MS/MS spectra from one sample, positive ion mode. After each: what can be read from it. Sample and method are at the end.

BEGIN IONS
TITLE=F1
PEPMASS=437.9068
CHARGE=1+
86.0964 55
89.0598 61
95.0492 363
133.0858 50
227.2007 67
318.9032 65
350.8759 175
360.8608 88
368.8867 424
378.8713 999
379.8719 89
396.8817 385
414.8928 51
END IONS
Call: Likely inorganic or metal-containing ion. RT = 1.9 min

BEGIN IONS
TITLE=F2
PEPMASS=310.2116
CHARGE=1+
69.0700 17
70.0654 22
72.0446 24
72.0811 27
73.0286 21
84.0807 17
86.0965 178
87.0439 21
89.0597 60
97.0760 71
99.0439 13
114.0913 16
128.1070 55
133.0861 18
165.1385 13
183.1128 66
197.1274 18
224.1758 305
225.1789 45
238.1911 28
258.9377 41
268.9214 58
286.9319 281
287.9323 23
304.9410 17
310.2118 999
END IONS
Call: Best ion formula, uncertain: C16H28N3O3+. A better scan would help confirm this. RT = 2.0 min.
Assigned peaks: 69.0700: C5H9+; 70.0654: C4H8N+; 72.0446: C3H6NO+; 72.0811: C4H10N+; 73.0286: C3H5O2+; 84.0807: C5H10N+; 86.0965: C5H12N+; 87.0439: C4H7O2+; 97.0760: C5H9N2+; 99.0439: C5H7O2+; 114.0913: C6H12NO+; 128.1070: C7H14NO+; 165.1385: C10H17N2+; 183.1128: C9H15N2O2+; 197.1274: C10H17N2O2+; 224.1758: C12H22N3O+ loss of C4H6O2; 238.1911: C13H24N3O+ loss of C3H4O2; 310.2118: C16H28N3O3+ (precursor)

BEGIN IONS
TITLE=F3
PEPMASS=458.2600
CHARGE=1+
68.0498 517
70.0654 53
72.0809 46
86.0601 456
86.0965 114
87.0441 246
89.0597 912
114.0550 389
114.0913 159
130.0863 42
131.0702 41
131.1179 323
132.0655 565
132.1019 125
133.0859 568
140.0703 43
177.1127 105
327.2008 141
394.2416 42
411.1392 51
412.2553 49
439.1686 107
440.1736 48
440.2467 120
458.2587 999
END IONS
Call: C19H40NO11+; most likely C19H39NO11 as [M+H]+. No structure assigned. RT = 2.0 min.
Assigned peaks: 68.0498: C4H6N+; 70.0654: C4H8N+; 72.0809: C4H10N+; 86.0601: C4H8NO+; 86.0965: C5H12N+; 87.0441: C4H7O2+; 89.0597: C4H9O2+; 114.0550: C5H8NO2+; 114.0913: C6H12NO+; 130.0863: C6H12NO2+; 131.0702: C6H11O3+; 132.0655: C5H10NO3+; 132.1019: C6H14NO2+; 140.0703: C7H10NO2+; 177.1127: C8H17O4+; 327.2008: C14H31O8+; 394.2416: C18H36NO8+ loss of CH2O2 + H2O; 412.2553: C18H38NO9+ loss of CH2O2; 458.2587: C19H40NO11+ (precursor)

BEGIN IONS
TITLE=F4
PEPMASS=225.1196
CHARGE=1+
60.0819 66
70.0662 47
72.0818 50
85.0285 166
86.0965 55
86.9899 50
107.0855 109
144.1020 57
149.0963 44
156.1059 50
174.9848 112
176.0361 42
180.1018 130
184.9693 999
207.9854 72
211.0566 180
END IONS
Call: Fragments with one fitting formula: 144.1020 C7H14NO2+, 86.0965 C5H12N+, 85.0285 C4H5O2+. RT = 2.0 min

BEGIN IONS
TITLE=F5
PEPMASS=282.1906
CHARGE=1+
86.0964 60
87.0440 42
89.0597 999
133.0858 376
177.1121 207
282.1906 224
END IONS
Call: [M+NH4]+ of C12H24O6, probably 18-Crown-6, C1COCCOCCOCCOCCOCCO1. Likely class: Organooxygen compounds. RT = 2.1 min.
Assigned peaks: 87.0440: C4H7O2+; 89.0597: C4H9O2+; 177.1121: C8H17O4+; 282.1906: C12H28NO6+ (precursor)
Structure candidates for C12H24O6 [M+NH4]+, most likely first: 18-Crown-6, C1COCCOCCOCCOCCOCCO1 0.78; none of these 0.22

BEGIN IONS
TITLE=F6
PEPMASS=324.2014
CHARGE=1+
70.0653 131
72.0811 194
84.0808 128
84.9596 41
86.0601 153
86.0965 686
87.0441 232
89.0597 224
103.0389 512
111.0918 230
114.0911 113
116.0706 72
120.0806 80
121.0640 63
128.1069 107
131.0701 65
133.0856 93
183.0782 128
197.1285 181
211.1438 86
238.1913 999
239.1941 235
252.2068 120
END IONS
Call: Best ion formula, uncertain: C14H30NO7+. Another ion of the same compound would help confirm this. RT = 2.1 min.
Assigned peaks: 70.0653: C4H8N+; 72.0811: C4H10N+; 84.0808: C5H10N+; 86.0601: C4H8NO+; 86.0965: C5H12N+; 87.0441: C4H7O2+; 89.0597: C4H9O2+; 103.0389: C4H7O3+; 114.0911: C6H12NO+; 116.0706: C5H10NO2+; 120.0806: C8H10N+; 121.0640: C8H9O+; 128.1069: C7H14NO+; 131.0701: C6H11O3+

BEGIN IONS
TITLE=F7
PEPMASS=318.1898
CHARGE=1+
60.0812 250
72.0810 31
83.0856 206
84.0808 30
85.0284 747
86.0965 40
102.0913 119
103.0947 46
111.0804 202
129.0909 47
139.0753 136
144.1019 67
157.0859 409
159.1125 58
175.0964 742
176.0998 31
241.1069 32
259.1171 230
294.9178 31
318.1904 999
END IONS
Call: A weak lead: CAR 8:1;O2, C15H27NO6, [M+H]+. RT = 2.1 min.
Assigned peaks: 60.0812: C3H10N+; 72.0810: C4H10N+; 83.0856: C6H11+; 84.0808: C5H10N+; 85.0284: C4H5O2+; 86.0965: C5H12N+; 102.0913: C5H12NO+; 111.0804: C7H11O+; 129.0909: C7H13O2+; 139.0753: C8H11O2+; 144.1019: C7H14NO2+; 157.0859: C8H13O3+; 175.0964: C8H15O4+; 241.1069: C12H17O5+ loss of C3H11NO; 259.1171: C12H19O6+ loss of C3H9N; 318.1904: C15H28NO6+ (precursor)

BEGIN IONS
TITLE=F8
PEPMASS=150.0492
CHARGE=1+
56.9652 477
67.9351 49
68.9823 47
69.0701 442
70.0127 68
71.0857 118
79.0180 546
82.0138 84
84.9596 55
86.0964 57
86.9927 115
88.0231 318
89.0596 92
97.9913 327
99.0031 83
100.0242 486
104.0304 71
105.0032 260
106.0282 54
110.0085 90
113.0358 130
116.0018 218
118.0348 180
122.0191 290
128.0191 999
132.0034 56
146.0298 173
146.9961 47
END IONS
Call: Neutral losses: C2H4 to 122.0191. RT = 2.1 min

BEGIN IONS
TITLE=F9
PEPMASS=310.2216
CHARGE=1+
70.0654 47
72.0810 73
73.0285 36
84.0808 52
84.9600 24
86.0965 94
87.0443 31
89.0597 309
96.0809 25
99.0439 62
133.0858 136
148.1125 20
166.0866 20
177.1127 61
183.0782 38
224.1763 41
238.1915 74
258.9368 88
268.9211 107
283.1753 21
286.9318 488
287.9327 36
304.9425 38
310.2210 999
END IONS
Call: Best ion formula, uncertain: C14H32NO6+. A better scan would help confirm this. RT = 2.1 min.
Assigned peaks: 70.0654: C4H8N+; 72.0810: C4H10N+; 73.0285: C3H5O2+; 84.0808: C5H10N+; 86.0965: C5H12N+; 87.0443: C4H7O2+; 89.0597: C4H9O2+; 96.0809: C6H10N+; 99.0439: C5H7O2+; 148.1125: C10H14N+; 166.0866: C9H12NO2+; 177.1127: C8H17O4+; 310.2210: C14H32NO6+ (precursor)

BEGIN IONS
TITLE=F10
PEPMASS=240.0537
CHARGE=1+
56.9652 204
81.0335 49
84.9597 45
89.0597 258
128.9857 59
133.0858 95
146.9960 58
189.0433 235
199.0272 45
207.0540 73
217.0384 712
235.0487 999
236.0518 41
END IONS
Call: Likely metal adduct ion. RT = 2.1 min

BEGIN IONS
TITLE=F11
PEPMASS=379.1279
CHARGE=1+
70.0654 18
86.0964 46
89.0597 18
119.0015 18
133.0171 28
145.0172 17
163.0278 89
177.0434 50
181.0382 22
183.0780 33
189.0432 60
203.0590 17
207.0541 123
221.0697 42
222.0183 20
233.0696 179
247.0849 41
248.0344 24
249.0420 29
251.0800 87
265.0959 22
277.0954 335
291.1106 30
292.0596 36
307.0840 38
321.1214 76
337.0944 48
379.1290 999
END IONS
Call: Likely metal adduct ion. RT = 2.2 min

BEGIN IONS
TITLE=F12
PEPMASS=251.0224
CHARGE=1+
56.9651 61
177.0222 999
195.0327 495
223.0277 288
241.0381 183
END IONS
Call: Probably not a sample metabolite as such: calcium adduct ion, CaC10H11O5+. RT = 2.2 min

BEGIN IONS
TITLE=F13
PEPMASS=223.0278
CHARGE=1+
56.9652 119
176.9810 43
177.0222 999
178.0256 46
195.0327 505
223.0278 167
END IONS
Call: Probably not a sample metabolite as such: calcium adduct ion, CaC9H11O4+. RT = 2.2 min

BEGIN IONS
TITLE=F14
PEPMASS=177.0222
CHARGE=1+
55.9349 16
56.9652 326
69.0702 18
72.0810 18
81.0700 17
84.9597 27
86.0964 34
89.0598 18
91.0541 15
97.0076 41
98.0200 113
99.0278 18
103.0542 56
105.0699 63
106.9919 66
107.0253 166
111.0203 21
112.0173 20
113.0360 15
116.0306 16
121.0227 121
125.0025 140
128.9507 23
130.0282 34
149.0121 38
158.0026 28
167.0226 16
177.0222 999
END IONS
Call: Probably not a sample metabolite as such: calcium adduct ion, CaC8H9O2+. RT = 2.2 min

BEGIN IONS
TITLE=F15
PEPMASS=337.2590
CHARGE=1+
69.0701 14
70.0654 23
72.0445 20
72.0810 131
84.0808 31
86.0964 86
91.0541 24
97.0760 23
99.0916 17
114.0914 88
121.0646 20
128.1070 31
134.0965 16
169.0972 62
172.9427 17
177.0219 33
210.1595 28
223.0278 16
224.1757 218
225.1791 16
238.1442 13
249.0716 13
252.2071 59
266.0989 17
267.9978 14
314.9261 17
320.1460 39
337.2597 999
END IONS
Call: Best ion formula, uncertain: C18H33N4O2+. A better scan would help confirm this. RT = 2.2 min.
Assigned peaks: 69.0701: C5H9+; 70.0654: C4H8N+; 72.0445: C3H6NO+; 72.0810: C4H10N+; 84.0808: C5H10N+; 86.0964: C5H12N+; 91.0541: C7H7+; 97.0760: C5H9N2+; 99.0916: C5H11N2+; 114.0914: C6H12NO+; 121.0646: C8H9O+; 128.1070: C7H14NO+; 134.0965: C9H12N+; 169.0972: C8H13N2O2+; 210.1595: C11H20N3O+; 224.1757: C12H22N3O+; 252.2071: C14H26N3O+ loss of C4H7NO; 337.2597: C18H33N4O2+ (precursor)

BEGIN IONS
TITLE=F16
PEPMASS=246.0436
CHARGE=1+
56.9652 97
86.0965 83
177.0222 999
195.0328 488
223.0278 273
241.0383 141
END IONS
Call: Probably not a sample metabolite as such: calcium adduct ion, CaC11H12NO3+. RT = 2.2 min

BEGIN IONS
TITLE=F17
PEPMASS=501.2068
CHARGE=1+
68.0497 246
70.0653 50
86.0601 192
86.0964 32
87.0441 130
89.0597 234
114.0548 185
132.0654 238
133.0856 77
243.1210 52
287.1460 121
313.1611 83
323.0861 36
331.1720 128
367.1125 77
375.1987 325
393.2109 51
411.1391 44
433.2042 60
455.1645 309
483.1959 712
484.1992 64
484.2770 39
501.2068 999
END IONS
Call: C18H39NaO12P+; most likely C18H39O12P as [M+Na]+. No structure assigned. Another ion of the same compound would help confirm this. RT = 2.3 min.
Assigned peaks: 87.0441: C4H7O2+; 89.0597: C4H9O2+; 243.1210: C10H20NaO5+; 287.1460: C12H24NaO6+; 323.0861: C10H21NaO8P+; 331.1720: C14H28NaO7+; 367.1125: C12H25NaO9P+; 375.1987: C16H32NaO8+; 411.1391: C14H29NaO10P+ loss of C4H10O2; 455.1645: C16H33NaO11P+ loss of C2H6O; 483.1959: C18H37NaO11P+ loss of H2O; 501.2068: C18H39NaO12P+ (precursor)

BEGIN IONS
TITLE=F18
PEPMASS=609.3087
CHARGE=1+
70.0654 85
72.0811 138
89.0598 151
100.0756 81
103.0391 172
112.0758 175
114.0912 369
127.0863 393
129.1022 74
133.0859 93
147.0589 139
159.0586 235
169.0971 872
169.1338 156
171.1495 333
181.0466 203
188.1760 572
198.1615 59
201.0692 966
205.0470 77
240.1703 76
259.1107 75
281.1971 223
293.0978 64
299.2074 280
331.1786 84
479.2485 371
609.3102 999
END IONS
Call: Fragments with one fitting formula: 171.1495 C9H19N2O+, 169.1338 C9H17N2O+, 169.0971 C8H13N2O2+, 129.1022 C6H13N2O+, 114.0912 C6H12NO+, 112.0758 C6H10NO+, 103.0391 C4H7O3+, 100.0756 C5H10NO+, 89.0598 C4H9O2+, 72.0811 C4H10N+, 70.0654 C4H8N+. RT = 2.3 min

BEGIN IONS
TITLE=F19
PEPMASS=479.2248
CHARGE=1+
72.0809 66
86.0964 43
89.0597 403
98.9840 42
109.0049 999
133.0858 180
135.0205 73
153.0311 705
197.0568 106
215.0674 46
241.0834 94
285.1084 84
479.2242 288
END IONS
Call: C18H40O12P+; most likely C18H39O12P as [M+H]+. No structure assigned. Likely class: Organic phosphonic acids and derivatives. RT = 2.3 min.
Assigned peaks: 89.0597: C4H9O2+; 98.9840: H4O4P+; 109.0049: C2H6O3P+; 135.0205: C4H8O3P+; 153.0311: C4H10O4P+; 197.0568: C6H14O5P+; 215.0674: C6H16O6P+; 241.0834: C8H18O6P+; 285.1084: C10H22O7P+; 479.2242: C18H40O12P+ (precursor)
Structure candidates for C18H39O12P [M+H]+, most likely first: O=P(O)(O)CCOCCOCCOCCOCCOCCOCCOCCOCCO (in silico) 0.16; tris[2-[2-(2-hydroxyethoxy)ethoxy]ethyl] phosphite, OCCOCCOCCOP(OCCOCCOCCO)OCCOCCOCCO 0.10; none of these 0.74

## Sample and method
Source: Homo sapiens
MS platform: Q Exactive
Study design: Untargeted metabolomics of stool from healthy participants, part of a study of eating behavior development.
Method: C18 RP-UHPLC, Q Exactive, positive mode
Extract: ethanol-water (9:1)
Material: stool
Clinical group: healthy
Project: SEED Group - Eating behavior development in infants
